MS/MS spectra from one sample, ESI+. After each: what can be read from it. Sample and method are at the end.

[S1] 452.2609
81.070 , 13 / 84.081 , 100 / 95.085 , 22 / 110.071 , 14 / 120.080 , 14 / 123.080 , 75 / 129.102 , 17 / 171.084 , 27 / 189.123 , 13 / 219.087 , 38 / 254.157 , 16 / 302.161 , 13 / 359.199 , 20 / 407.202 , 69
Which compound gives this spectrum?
Neutral losses: C2H7N to 407.202. Low-mass fragments fit 129.102 C6H13N2O+, 123.080 C8H11O+, 120.080 C8H10N+, 110.071 C5H8N3+, 95.085 C7H11+, 84.081 C5H10N+, 81.070 C6H9+. No confident formula. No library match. Retention 324 s.

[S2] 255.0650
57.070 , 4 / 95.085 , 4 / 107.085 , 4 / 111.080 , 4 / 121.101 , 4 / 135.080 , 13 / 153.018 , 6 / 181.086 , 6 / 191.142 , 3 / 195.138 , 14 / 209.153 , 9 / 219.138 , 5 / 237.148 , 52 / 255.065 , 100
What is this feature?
Best ion formula, uncertain: C15H11O4+. This spectrum alone may not be enough to confirm it. Retention 359 s.

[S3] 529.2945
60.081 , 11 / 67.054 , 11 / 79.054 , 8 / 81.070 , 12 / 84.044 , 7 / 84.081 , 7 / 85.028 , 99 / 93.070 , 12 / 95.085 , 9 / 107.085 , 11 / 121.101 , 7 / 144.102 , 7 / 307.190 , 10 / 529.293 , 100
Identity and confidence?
Low-mass fragments fit 144.102 C7H14NO2+, 121.101 C9H13+, 107.085 C8H11+, 95.085 C7H11+, 93.070 C7H9+, 85.028 C4H5O2+, 84.081 C5H10N+, 84.044 C4H6NO+, 81.070 C6H9+, 79.054 C6H7+, 67.054 C5H7+, 60.081 C3H10N+. Candidate ion formulas, none certain: C26H45N2O7S+, score 0.29. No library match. Retention 339 s.

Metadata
Sample origin: Mus musculus
MS platform: Q Exactive
Study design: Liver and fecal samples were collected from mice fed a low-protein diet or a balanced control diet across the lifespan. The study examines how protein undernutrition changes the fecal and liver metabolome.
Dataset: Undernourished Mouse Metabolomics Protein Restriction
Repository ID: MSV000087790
